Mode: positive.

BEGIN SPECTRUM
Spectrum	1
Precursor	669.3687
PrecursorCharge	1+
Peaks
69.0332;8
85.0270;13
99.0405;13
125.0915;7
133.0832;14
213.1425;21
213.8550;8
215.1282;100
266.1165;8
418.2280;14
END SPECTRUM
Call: Unknown. Observed at 18.9 min.

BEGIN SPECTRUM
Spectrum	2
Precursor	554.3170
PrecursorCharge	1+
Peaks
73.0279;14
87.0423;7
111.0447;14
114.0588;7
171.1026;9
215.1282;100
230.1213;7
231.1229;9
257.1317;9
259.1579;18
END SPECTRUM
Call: By mass alone: 87.0423 C4H7O2+, 73.0279 C3H5O2+. Observed at 18.0 min.

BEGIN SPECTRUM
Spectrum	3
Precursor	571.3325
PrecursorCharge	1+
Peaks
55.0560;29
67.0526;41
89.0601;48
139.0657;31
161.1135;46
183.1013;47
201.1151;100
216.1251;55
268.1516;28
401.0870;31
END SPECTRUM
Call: By mass alone: 89.0601 C4H9O2+, 55.0560 C4H7+. Often a marker: 89.0601 (polyethylene glycol unit); isomers are possible. Observed at 17.5 min.

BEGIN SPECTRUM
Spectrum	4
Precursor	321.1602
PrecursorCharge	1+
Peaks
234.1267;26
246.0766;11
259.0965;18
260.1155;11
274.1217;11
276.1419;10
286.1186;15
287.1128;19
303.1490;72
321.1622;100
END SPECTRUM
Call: Best ion formula, uncertain: C20H21N2O2+. Observed at 19.5 min.
Fragment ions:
234.1267 C17H16N+
274.1217 C19H16NO+
286.1186 C20H16NO+
303.1490 C20H19N2O+
321.1622 C20H21N2O2+ precursor

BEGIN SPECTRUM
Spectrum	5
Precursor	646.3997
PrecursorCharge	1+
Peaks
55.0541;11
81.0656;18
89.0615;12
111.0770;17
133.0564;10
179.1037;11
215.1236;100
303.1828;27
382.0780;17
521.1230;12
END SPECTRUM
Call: Best ion formula, uncertain: C29H60NO14+. Another ion of the same compound would help confirm this. Much of the strong signal is not assigned to this ion. Observed at 19.1 min.

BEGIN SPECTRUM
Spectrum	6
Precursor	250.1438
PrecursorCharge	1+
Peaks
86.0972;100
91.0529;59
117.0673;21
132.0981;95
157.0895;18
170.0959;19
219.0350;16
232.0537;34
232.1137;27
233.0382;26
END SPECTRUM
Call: The ion is C14H20NO3+. Observed at 17.9 min.

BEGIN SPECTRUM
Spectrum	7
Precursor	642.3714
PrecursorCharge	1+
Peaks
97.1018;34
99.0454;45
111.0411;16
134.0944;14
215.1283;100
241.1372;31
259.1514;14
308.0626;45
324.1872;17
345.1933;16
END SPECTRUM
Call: By mass alone: 99.0454 C5H7O2+, 97.1018 C7H13+. Observed at 18.6 min.

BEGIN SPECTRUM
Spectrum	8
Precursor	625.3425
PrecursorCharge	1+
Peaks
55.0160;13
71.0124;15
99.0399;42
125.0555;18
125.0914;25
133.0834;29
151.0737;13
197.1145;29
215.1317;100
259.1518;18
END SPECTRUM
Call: By mass alone: 71.0124 C3H3O2+, 55.0160 C3H3O+. Observed at 18.7 min.

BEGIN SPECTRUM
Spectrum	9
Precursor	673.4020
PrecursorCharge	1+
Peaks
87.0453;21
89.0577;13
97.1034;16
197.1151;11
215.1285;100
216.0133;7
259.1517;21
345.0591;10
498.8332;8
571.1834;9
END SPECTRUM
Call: By mass alone: 89.0577 C4H9O2+, 87.0453 C4H7O2+. Observed at 19.4 min.

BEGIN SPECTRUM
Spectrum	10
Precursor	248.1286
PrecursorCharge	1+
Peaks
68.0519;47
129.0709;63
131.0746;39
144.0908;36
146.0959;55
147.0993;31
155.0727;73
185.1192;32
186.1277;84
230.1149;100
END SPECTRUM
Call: Best ion formula, uncertain: C14H18NO3+. Observed at 17.8 min.
Fragment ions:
129.0709 C10H9+
146.0959 C10H12N+
186.1277 C13H16N+
230.1149 C14H16NO2+

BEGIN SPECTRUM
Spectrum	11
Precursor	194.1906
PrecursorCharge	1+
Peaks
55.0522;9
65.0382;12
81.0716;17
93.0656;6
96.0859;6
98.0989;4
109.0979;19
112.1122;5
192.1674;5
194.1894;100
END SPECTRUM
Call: Best ion formula, uncertain: C13H24N+. Observed at 17.3 min.

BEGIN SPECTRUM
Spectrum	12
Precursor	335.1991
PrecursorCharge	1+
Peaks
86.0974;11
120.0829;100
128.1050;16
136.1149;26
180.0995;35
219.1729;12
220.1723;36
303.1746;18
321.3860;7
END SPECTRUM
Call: By mass alone: 86.0974 C5H12N+. Candidate ion formulas, none certain: C15H31N2O4S+ 0.13. Observed at 19.8 min.

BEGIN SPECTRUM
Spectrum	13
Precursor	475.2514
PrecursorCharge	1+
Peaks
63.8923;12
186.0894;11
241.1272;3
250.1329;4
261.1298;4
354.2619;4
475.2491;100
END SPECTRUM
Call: Best ion formula, uncertain: C21H40NaO10+. Another ion of the same compound would help confirm this. Observed at 17.8 min.
Fragment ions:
241.1272 C9H21O7+
475.2491 C21H40NaO10+ precursor

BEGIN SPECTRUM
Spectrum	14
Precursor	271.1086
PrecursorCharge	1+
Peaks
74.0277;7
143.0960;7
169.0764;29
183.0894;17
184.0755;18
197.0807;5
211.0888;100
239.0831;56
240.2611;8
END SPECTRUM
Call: Precursor loses CH4O to 239.0831, C2H4O2 to 211.0888. Observed at 17.4 min.

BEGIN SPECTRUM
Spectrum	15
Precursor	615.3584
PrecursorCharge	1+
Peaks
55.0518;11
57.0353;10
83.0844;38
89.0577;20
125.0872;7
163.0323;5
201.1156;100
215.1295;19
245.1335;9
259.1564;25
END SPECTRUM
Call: By mass alone: 89.0577 C4H9O2+, 83.0844 C6H11+. Often a marker: 89.0577 (polyethylene glycol unit); isomers are possible. Observed at 17.7 min.

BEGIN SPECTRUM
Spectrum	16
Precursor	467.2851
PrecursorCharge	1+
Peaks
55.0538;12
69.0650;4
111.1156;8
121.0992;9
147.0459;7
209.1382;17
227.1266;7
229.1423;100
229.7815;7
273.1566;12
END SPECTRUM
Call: By mass alone: 111.1156 C8H15+, 55.0538 C4H7+. Candidate ion formulas, none certain: C27H39N4OS+ 0.13. Observed at 19.6 min.

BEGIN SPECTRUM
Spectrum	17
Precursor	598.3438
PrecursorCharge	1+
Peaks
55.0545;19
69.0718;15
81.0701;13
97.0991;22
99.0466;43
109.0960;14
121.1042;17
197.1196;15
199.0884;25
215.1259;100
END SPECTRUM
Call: By mass alone: 97.0991 C7H13+, 55.0545 C4H7+. Observed at 18.2 min.

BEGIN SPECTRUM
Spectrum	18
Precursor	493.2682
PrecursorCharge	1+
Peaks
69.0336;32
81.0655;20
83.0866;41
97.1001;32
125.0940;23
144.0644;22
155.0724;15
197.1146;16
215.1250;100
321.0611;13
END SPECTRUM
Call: By mass alone: 97.1001 C7H13+, 83.0866 C6H11+. Observed at 17.7 min.

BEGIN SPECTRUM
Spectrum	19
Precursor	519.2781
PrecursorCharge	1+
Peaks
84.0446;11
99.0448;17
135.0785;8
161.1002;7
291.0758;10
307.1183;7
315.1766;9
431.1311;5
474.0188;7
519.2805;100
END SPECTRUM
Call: Best ion formula, uncertain: C23H44NaO11+. Another ion of the same compound would help confirm this. Observed at 18.2 min.

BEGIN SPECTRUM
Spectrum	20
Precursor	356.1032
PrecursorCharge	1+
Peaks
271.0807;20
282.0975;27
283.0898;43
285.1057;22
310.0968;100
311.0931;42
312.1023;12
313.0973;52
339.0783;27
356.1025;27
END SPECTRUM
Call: Best ion formula, uncertain: C21H14N3O3+. Observed at 20.0 min.
Fragment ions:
310.0968 C20H12N3O+
313.0973 C20H13N2O2+
339.0783 C21H11N2O3+
356.1025 C21H14N3O3+ precursor
Ranked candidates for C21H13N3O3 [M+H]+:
O=C1NC(C(=O)O)c2c1c1c3ccccc3[nH]c1c1[nH]c3ccccc3c21: 0.30
other: 0.70

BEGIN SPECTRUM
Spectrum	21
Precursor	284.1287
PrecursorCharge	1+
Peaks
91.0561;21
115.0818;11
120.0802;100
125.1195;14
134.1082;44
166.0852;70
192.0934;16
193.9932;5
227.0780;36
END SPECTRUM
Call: [M+H]+ of C17H17NO3, probably O=C(Cc1ccccc1)NC(Cc1ccccc1)C(=O)O. Likely class: Carboxylic acids and derivatives. Observed at 19.6 min.
Fragment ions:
120.0802 C8H10N+ phenylalanine immonium
166.0852 C9H12NO2+ from *NC(Cc1ccccc1)C(=O)O
Ranked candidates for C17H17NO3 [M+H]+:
O=C(Cc1ccccc1)NC(Cc1ccccc1)C(=O)O: 0.87
other: 0.13

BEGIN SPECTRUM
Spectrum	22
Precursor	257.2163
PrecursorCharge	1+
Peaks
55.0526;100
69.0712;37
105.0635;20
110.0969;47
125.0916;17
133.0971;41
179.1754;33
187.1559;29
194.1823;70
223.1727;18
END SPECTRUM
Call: By mass alone: 55.0526 C4H7+. Observed at 19.1 min.

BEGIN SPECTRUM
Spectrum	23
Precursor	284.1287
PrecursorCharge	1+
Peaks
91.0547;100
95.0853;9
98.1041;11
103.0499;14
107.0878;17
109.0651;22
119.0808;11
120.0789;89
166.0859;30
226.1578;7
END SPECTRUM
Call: [M+H]+ of C17H17NO3, probably O=C(Cc1ccccc1)NC(Cc1ccccc1)C(=O)O. Likely class: Carboxylic acids and derivatives. Observed at 19.1 min.
Fragment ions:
91.0547 C7H7+ benzyl/tropylium
95.0853 C7H11+
109.0651 C7H9O+
120.0789 C8H10N+ phenylalanine immonium
166.0859 C9H12NO2+ from *NC(Cc1ccccc1)C(=O)O
Ranked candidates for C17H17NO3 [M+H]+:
O=C(Cc1ccccc1)NC(Cc1ccccc1)C(=O)O: 0.88
other: 0.12

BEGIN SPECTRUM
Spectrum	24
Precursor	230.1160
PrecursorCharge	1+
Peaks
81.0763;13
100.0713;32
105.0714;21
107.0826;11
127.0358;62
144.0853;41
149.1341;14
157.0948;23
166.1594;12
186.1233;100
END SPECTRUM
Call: Best ion formula, uncertain: C14H16NO2+. Another ion of the same compound would help confirm this. Much of the strong signal is not assigned to this ion. Observed at 17.9 min.

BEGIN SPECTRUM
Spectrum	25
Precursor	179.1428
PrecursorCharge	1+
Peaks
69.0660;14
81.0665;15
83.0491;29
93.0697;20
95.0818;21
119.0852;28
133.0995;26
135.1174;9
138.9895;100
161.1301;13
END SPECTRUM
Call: The ion is C12H19O+. Much of the strong signal is not assigned to this ion. Observed at 17.5 min.

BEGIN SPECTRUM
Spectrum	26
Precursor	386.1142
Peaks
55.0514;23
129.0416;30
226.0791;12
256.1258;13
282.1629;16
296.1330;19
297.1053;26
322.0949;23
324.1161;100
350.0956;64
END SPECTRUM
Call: [M+H]+ of C22H15N3O4, probably chromopyrrolic acid, O=C(O)c1[nH]c(C(=O)O)c(-c2c[nH]c3ccccc23)c1-c1c[nH]c2ccccc12. Observed at 18.8 min.
Fragment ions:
322.0949 C21H12N3O+
324.1161 C21H14N3O+
350.0956 C22H12N3O2+
Ranked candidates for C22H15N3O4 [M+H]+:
chromopyrrolic acid, O=C(O)c1[nH]c(C(=O)O)c(-c2c[nH]c3ccccc23)c1-c1c[nH]c2ccccc12: 0.72
other: 0.28

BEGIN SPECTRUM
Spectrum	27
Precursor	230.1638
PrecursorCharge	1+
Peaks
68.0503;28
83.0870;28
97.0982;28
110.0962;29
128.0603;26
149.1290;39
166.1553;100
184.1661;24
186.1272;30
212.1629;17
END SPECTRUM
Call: By mass alone: 83.0870 C6H11+, 68.0503 C4H6N+. Observed at 17.7 min.

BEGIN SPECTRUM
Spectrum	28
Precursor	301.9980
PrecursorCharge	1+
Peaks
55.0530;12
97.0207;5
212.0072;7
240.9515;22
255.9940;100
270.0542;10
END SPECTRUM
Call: Precursor loses CH2O2 to 255.9940. By mass alone: 55.0530 C4H7+. Observed at 17.4 min.

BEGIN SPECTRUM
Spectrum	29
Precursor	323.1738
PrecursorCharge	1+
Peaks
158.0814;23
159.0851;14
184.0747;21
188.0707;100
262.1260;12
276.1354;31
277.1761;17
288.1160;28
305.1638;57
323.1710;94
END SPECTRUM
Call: Precursor loses H2O to 305.1638. Candidate ion formulas, none certain: C18H24N2NaO2+ 0.10. Observed at 19.5 min.

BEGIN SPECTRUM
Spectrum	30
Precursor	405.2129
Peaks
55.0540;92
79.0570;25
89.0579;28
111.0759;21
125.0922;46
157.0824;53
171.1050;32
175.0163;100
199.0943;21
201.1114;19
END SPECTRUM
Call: By mass alone: 89.0579 C4H9O2+, 55.0540 C4H7+. Often a marker: 89.0579 (polyethylene glycol unit); isomers are possible. Observed at 19.0 min.

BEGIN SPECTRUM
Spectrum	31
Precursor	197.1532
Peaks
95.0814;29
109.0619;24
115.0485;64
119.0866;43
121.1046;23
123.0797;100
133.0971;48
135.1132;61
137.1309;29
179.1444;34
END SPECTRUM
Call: C12H21O2+; most likely C12H20O2 as [M+H]+. No structure assigned. Much of the strong signal is not assigned to this ion. Observed at 18.3 min.

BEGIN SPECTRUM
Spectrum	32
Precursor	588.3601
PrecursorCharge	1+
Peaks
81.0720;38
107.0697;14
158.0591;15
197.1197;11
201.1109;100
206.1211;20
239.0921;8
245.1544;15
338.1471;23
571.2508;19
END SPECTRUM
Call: By mass alone: 107.0697 C4H11O3+. Observed at 17.4 min.

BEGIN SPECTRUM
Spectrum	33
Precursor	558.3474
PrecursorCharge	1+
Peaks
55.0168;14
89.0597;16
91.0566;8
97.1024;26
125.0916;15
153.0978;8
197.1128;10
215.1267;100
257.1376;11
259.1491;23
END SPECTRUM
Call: Best ion formula, uncertain: C25H52NO12+. Another ion of the same compound would help confirm this. Observed at 18.5 min.
Fragment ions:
55.0168 C3H3O+
89.0597 C4H9O2+
97.1024 C7H13+
215.1267 C11H19O4+
257.1376 C13H21O5+
259.1491 C20H19+

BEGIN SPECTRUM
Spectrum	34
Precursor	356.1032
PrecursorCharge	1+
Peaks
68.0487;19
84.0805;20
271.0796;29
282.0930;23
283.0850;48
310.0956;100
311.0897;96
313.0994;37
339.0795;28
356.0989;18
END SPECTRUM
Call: Precursor loses CH2O2 to 310.0956. By mass alone: 84.0805 C5H10N+. Often a marker: 84.0805 (lysine or pipecolate immonium); isomers are possible. Observed at 20.5 min.

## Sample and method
Organism: Streptomyces sp.
Mass spectrometer: 6530A Q-TOF LC/MS
Preparation in this study: Bacterial extracts at 300 ng/uL, 2 uL injection, reverse phase C18 LC, positive electrospray ionization on an Agilent 6530A Q-TOF.
Study design: Extracts of environmental Streptomyces and Nocardia actinobacterial isolates from Mexico were profiled by LC-MS/MS for natural products discovery. The design is a survey of isolates without treatment groups.
Run details: latitude and longitude as deposited: 18.06 N, 89.48 W; strain: KL111A
Project: Mexican Actinobacterial Isolates
Tags: Streptomyces, Nocardia, Natural products
